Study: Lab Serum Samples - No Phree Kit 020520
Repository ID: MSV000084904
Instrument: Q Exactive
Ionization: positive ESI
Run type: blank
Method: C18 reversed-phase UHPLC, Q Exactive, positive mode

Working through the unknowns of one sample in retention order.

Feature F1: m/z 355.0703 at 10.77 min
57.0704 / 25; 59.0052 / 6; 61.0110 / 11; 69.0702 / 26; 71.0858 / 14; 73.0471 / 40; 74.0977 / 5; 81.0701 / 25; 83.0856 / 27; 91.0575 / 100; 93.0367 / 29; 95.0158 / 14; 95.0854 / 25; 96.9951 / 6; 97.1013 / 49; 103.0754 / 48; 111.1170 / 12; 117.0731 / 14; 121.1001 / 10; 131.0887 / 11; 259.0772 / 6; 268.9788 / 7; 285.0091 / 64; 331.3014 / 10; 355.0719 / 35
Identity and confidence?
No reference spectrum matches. No formula scored well.

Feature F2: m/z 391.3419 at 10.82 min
57.0704 / 27 C4H9+; 71.0859 / 32 C5H11+; 72.9130 / 4; 85.1013 / 20 C6H13+; 89.0598 / 100; 89.8659 / 5; 133.0859 / 29; 160.9887 / 4; 195.1228 / 8 C8H19O5+ (C14H28 lost)
Which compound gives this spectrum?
Tentatively 2-[2-[2-(2-tetradecoxyethoxy)ethoxy]ethoxy]ethanol, CCCCCCCCCCCCCCOCCOCCOCCOCCO or a related isomer (C22H46O5, [M+H]+). Class: Organooxygen compounds.
Ranked candidates for C22H46O5 [M+H]+: 38% 2-[2-[2-(2-tetradecoxyethoxy)ethoxy]ethoxy]ethanol, CCCCCCCCCCCCCCOCCOCCOCCOCCO | 62% not listed

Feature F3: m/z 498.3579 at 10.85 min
67.8958 / 5; 75.9717 / 5; 107.0491 / 100 C7H7O+; 163.1124 / 39 C11H15O+; 175.1626 / 6; 191.1081 / 9 C12H15O2+; 219.1759 / 42 C15H23O+; 229.0862 / 14 C14H13O3+; 247.1700 / 44 C16H23O2+; 251.2158 / 9; 254.1037 / 7; 265.3023 / 7; 285.1476 / 46; 341.2126 / 13 C22H29O3+ (C9H19NO lost); 397.4326 / 6
What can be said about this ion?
Ion C31H48NO4+, likely [M+NH4]+ of C31H44O4; structure open.

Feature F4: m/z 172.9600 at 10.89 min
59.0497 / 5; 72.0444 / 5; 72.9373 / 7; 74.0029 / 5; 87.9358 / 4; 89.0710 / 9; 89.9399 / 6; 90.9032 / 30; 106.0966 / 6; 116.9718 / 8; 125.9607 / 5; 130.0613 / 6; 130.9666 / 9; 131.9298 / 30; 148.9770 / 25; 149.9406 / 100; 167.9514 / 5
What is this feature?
Reads as inorganic or metal-containing ion.

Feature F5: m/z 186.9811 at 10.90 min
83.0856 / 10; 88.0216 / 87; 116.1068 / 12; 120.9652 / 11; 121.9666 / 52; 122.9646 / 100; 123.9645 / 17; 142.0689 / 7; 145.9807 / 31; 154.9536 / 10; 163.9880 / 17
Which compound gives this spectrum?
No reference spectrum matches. No formula scored well. Neutral losses: CH2O2 + H2O to 122.9646.

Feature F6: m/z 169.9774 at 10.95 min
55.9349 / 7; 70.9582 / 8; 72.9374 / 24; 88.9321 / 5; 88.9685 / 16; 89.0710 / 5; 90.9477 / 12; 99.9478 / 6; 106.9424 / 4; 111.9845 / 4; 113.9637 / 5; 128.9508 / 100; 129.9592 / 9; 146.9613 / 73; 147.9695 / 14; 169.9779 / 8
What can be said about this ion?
Reads as inorganic or metal-containing ion.

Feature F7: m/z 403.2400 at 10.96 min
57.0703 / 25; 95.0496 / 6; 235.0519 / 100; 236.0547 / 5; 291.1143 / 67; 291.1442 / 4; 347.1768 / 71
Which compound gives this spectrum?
Ion C24H36O3P+, likely [M+H]+ of C24H35O3P; structure open.

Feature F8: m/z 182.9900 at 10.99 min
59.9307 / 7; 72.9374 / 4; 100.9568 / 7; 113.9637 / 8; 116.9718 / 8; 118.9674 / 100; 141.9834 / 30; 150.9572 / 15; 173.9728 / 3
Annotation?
Reads as inorganic or metal-containing ion.

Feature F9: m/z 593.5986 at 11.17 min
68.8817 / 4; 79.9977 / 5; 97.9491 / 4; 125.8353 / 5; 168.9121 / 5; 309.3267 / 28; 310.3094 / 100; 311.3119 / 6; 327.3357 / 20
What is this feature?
Best ion formula, uncertain: C38H77N2O2+. The call may need more than this one scan.

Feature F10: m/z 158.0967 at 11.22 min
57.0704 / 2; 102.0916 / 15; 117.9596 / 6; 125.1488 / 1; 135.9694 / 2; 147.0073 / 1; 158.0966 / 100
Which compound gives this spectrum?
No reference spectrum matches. No formula scored well.

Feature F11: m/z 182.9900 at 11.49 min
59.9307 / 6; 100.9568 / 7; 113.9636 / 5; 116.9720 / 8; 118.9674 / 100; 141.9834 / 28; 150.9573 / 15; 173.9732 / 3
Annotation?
Reads as inorganic or metal-containing ion.

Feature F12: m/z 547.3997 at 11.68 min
57.0704 / 12 C4H9+; 61.9986 / 5; 71.0859 / 45 C5H11+; 193.0134 / 73 C9H5O5+; 194.8116 / 7; 223.8508 / 6; 293.0358 / 8; 305.1382 / 100
Identity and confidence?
Ion formula C33H55O6+; adduct and structure open. Class: Benzene and substituted derivatives.

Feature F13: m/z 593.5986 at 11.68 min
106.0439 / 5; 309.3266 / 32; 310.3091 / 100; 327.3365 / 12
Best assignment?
Best ion formula, uncertain: C38H77N2O2+. The call may need more than this one scan.

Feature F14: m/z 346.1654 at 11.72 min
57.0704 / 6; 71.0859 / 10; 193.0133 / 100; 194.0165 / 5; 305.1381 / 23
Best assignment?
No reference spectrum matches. Tentative formulas, best first: C19H24NO5+ 0.86. Under C19H24NO5+: peaks explained: 193.0133 C9H5O5+, 71.0859 C5H11+, 57.0704 C4H9+.

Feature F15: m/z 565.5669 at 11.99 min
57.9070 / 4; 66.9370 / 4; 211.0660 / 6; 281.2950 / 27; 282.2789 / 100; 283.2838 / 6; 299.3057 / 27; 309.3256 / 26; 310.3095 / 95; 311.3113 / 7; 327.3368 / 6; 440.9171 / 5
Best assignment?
Best ion formula, uncertain: C36H73N2O2+. The call may need more than this one scan.

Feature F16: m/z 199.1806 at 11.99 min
64.0211 / 4; 66.0592 / 4; 74.0967 / 100 C4H12N+ (C7H11NO lost); 100.0755 / 32 C5H10NO+ (C6H13N lost); 115.9640 / 50; 117.9593 / 24; 133.9750 / 9; 135.9703 / 17; 158.1537 / 27 C9H20NO+ (C2H3N lost); 199.1804 / 28 precursor
Identity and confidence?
Best ion formula, uncertain: C11H23N2O+. The call may need more than this one scan.
Ranked candidates for C11H22N2O [M+H]+: 14% 3-cyclohexyl-1,1-diethylurea, CCN(CC)C(=O)NC1CCCCC1 | 86% not listed

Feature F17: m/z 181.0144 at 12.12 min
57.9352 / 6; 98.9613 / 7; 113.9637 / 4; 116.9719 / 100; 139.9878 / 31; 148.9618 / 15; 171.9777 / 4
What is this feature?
Reads as inorganic or metal-containing ion.

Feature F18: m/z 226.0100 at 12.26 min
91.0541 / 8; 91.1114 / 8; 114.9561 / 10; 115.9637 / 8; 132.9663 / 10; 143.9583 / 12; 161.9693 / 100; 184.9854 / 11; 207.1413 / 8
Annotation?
Reads as inorganic or metal-containing ion.

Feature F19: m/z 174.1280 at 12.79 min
90.9349 / 5; 107.8528 / 5; 118.0652 / 9 C8H8N+ (C4H8 lost); 132.0811 / 36 C9H10N+ (C3H6 lost); 174.1281 / 100 precursor
Which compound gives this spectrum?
Ion C12H16N+, likely [M+H]+ of C12H15N; structure open.
